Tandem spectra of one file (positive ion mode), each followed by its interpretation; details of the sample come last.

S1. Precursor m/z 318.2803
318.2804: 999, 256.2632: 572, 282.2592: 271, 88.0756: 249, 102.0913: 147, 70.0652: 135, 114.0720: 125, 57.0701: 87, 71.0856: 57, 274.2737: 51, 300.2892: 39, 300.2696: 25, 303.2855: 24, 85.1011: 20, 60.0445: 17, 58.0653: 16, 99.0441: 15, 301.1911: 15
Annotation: Candidate ion formulas, none certain: C18H37FNO2+ (score 0.14, explains 84%). Precursor loses 2 H2O to 282.2592. Small ions: 102.0913 C5H12NO+, 88.0756 C4H10NO+, 71.0856 C5H11+, 70.0652 C4H8N+, 57.0701 C4H9+. Often a marker: 70.0652 (proline immonium); isomers are possible. Retention time: 643 s.

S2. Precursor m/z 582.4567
582.4578: 999 C30H64NO9+ precursor, 344.3156: 295 C20H42NO3+, 476.3945: 140 C26H54NO6+, 70.0652: 93 C4H8N+, 300.2891: 52 C18H38NO2+, 114.0913: 30 C6H12NO+, 86.0963: 28 C5H12N+, 84.0807: 25 C5H10N+, 89.0597: 23 C4H9O2+, 256.2630: 19 C16H34NO+, 212.2370: 15 C14H30N+, 176.1282: 15 C8H18NO3+, 57.0701: 15 C4H9+, 520.4205: 14 C28H58NO7+, 72.0808: 14 C4H10N+, 238.2526: 13 C16H32N+, 190.1435: 13 C9H20NO3+, 71.0855: 10
Annotation: C30H64NO9+; most likely C30H63NO9 as [M+H]+. No structure assigned. (p = 0.73). Retention time: 643 s.
Structure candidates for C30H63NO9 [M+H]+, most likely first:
  CCCCCCCCCCCCN(CCOCCOCCO)CCOCCOCCOCCOCCOCCO (in silico) 0.22
  not listed 0.78

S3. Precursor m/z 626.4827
626.4840: 999 C32H68NO10+ precursor, 344.3156: 336 C20H42NO3+, 520.4206: 162 C28H58NO7+, 70.0651: 91 C4H8N+, 300.2892: 40 C18H38NO2+, 86.0964: 35 C5H12N+, 84.0807: 33 C5H10N+, 114.0913: 30 C6H12NO+, 89.0596: 28 C4H9O2+, 57.0701: 20 C4H9+, 72.0808: 17 C4H10N+, 176.1281: 17 C8H18NO3+, 256.2632: 15 C16H34NO+, 212.2371: 15 C14H30N+, 238.2520: 14 C16H32N+, 190.1437: 14 C9H20NO3+, 303.2953: 13, 564.4456: 12
Annotation: Best ion formula, uncertain: C32H68NO10+. (p = 0.61). Retention time: 644 s.
Structure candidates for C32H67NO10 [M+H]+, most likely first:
  CCCCCCCCCCCCN(CCOCCOCCO)CCOCCOCCOCCOCCOCCOCCO (in silico) 0.19
  not listed 0.81

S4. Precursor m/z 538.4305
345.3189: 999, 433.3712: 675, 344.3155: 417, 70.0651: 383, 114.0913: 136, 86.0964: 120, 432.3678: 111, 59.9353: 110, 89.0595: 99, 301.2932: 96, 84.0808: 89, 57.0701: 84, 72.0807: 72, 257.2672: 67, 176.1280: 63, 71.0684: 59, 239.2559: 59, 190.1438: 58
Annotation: Best ion formula, uncertain: C28H60NO8+. This scan alone may not settle the call. Retention time: 644 s.

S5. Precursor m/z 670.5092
670.5103: 999 C34H72NO11+ precursor, 344.3155: 220 C20H42NO3+, 300.2892: 176 C18H38NO2+, 564.4462: 97 C30H62NO8+, 70.0651: 94 C4H8N+, 608.4735: 59 C32H66NO9+, 256.2630: 54 C16H34NO+, 86.0963: 25 C5H12N+, 89.0597: 24 C4H9O2+, 146.1175: 24 C7H16NO2+, 84.0807: 21 C5H10N+, 652.4993: 18 C34H70NO10+, 114.0913: 18 C6H12NO+, 88.0755: 18 C4H10NO+, 72.0807: 16 C4H10N+, 132.1019: 16 C6H14NO2+, 57.0700: 16 C4H9+, 238.2528: 15 C16H32N+
Annotation: C34H72NO11+; most likely C34H71NO11 as [M+H]+. No structure assigned. (p = 0.73). Retention time: 645 s.
Structure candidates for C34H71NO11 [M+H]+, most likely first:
  CCCCCCCCCCCCN(CCOCCO)CCOCCOCCOCCOCCOCCOCCOCCOCCO (in silico) 0.09
  CCCCCCCCCCCCN(CCOCCOCCO)CCOCCOCCOCCOCCOCCOCCOCCO (in silico) 0.08
  not listed 0.83

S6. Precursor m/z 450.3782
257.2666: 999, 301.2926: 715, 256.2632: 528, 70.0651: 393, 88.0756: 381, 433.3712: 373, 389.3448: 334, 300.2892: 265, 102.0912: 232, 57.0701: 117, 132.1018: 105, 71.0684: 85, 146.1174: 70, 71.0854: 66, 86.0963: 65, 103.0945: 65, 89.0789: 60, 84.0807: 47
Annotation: The ion is C24H52NO6+. This scan alone may not settle the call. Retention time: 646 s.

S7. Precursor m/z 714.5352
714.5364: 999 C36H76NO12+ precursor, 432.3680: 153 C24H50NO5+, 388.3415: 128 C22H46NO4+, 520.4205: 126 C28H58NO7+, 476.3944: 124 C26H54NO6+, 70.0651: 87 C4H8N+, 564.4467: 75 C30H62NO8+, 89.0596: 42 C4H9O2+, 86.0963: 39 C5H12N+, 114.0913: 33 C6H12NO+, 84.0807: 28 C5H10N+, 240.2683: 26 C16H34N+, 72.0807: 22 C4H10N+, 215.1276: 19 C11H19O4+, 201.1121: 17 C10H17O4+, 212.2371: 17 C14H30N+, 303.2901: 15 C18H39O3+, 238.2526: 15 C16H32N+
Annotation: Best ion formula, uncertain: C36H76NO12+. (p = 0.61). Retention time: 647 s.
Structure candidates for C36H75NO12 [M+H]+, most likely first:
  CCCCCCCCCCCCN(CCOCCOCCOCCOCCOCCO)CCOCCOCCOCCOCCOCCO (in silico) 0.16
  not listed 0.84

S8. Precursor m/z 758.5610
758.5621: 999 C38H80NO13+ precursor, 476.3941: 139 C26H54NO6+, 520.4205: 130 C28H58NO7+, 432.3680: 115 C24H50NO5+, 564.4469: 100 C30H62NO8+, 388.3416: 96 C22H46NO4+, 70.0651: 93 C4H8N+, 608.4728: 51 C32H66NO9+, 86.0963: 50 C5H12N+, 114.0913: 42 C6H12NO+, 89.0596: 41 C4H9O2+, 84.0807: 36 C5H10N+, 240.2684: 34 C16H34N+, 72.0808: 25 C4H10N+, 201.1118: 21 C10H17O4+, 303.2898: 20 C18H39O3+, 215.1274: 18 C11H19O4+, 57.0701: 18 C4H9+
Annotation: Best ion formula, uncertain: C38H80NO13+. (p = 0.58). Retention time: 647 s.
Structure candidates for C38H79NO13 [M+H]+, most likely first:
  CCCCCCCCCCCCN(CCOCCOCCOCCOCCO)CCOCCOCCOCCOCCOCCOCCOCCO (in silico) 0.09
  CCCCCCCCCCCCN(CCOCCOCCOCCOCCOCCO)CCOCCOCCOCCOCCOCCOCCO (in silico) 0.05
  not listed 0.86

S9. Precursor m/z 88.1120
88.1120: 999 C5H14N+ precursor, 70.0651: 271, 58.0653: 140 C3H8N+, 60.0809: 134 C3H10N+, 71.0491: 25, 68.0872: 24
Annotation: C5H14N+; most likely C5H13N as [M+H]+. No structure assigned. (p = 0.87). Retention time: 648 s.
Structure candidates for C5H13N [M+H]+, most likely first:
  N-ethylpropan-1-amine, CCCNCC 0.06
  N-ethylpropan-2-amine, CCNC(C)C 0.06
  Isoamylamine, CC(C)CCN 0.06
  Pentylamine, CCCCCN 0.05
  N,N-dimethylpropan-1-amine, CCCN(C)C 0.04
  not listed 0.73

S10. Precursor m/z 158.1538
158.1538: 999 C9H20NO+ precursor, 58.0653: 230 C3H8N+, 102.0911: 47 C5H12NO+, 123.1165: 36 C9H15+, 99.0805: 28 C6H11O+, 57.0700: 22 C4H9+, 85.0647: 17 C5H9O+, 140.0263: 16, 86.1062: 12, 68.0405: 12, 86.9050: 11, 90.9420: 11, 150.0678: 11
Annotation: Tentatively 2,2,6,6-Tetramethyl-4-piperidinol, CC1(C)CC(O)CC(C)(C)N1 or a related isomer (C9H19NO, [M+H]+). (p = 0.52). Retention time: 650 s.
Structure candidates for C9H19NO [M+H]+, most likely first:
  2,2,6,6-Tetramethyl-4-piperidinol, CC1(C)CC(O)CC(C)(C)N1 0.44
  not listed 0.56

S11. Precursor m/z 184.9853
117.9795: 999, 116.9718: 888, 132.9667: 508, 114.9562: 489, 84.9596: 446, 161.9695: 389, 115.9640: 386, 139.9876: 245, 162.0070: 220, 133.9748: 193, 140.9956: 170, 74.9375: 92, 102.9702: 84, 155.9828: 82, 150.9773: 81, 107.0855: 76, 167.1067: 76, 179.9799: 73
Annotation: Reads as inorganic or metal-containing ion. (p = 0.80). Retention time: 650 s.

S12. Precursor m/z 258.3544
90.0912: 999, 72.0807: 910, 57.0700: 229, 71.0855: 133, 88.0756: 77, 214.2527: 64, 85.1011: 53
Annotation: Small ions: 57.0700 C4H9+. Retention time: 654 s.

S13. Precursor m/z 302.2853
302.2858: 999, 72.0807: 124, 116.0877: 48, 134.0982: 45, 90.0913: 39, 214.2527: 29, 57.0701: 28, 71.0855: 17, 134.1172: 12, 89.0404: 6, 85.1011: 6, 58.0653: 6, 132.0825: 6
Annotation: Small ions: 90.0913 C4H12NO+, 72.0807 C4H10N+, 71.0855 C5H11+, 57.0701 C4H9+. Retention time: 654 s.

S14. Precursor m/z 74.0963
58.0653: 999 C3H8N+, 59.0731: 699, 69.6515: 14, 60.0263: 13, 51.6432: 13, 66.5049: 13, 50.6758: 13, 62.2755: 12
Annotation: C4H12N+; most likely C4H11N as [M+H]+. No structure assigned. (p = 0.99). Retention time: 659 s.
Structure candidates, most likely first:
  N,N-Dimethylethylamine, CCN(C)C as [M+H]+ 0.30
  Diethylamine, CCNCC as [M+H]+ 0.14
  Tetramethylammonium, C[N+](C)(C)C as [M]+ 0.14
  not listed 0.42

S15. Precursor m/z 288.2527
288.2529: 999 C16H34NO3+ precursor, 88.0756: 301 C4H10NO+, 242.2476: 210 C15H32NO+, 74.0600: 116 C3H8NO+, 57.0700: 50 C4H9+, 120.0654: 44 C4H10NO3+, 106.0861: 33 C4H12NO2+, 116.0705: 29 C5H10NO2+, 56.0497: 29 C3H6N+, 71.0854: 27 C5H11+, 102.0549: 27 C4H8NO2+, 270.2425: 22 C16H32NO2+, 70.0650: 14 C4H8N+, 85.1010: 14 C6H13+, 226.2529: 8, 73.0283: 6, 227.2003: 6
Annotation: C16H34NO3+; most likely C16H33NO3 as [M+H]+. No structure assigned. (p = 0.95). Retention time: 664 s.
Structure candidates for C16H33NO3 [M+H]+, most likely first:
  2-[dodecyl(2-hydroxyethyl)amino]acetic acid, CCCCCCCCCCCCN(CCO)CC(=O)O 0.25
  not listed 0.75

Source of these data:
Organism or sample type: Komagataella phaffii
Mass spectrometer: Q Exactive HF
Method: reverse phase, positive mode, DDA, Q Exactive HF
Project: Komagataella phaffii metabolites RP ACN
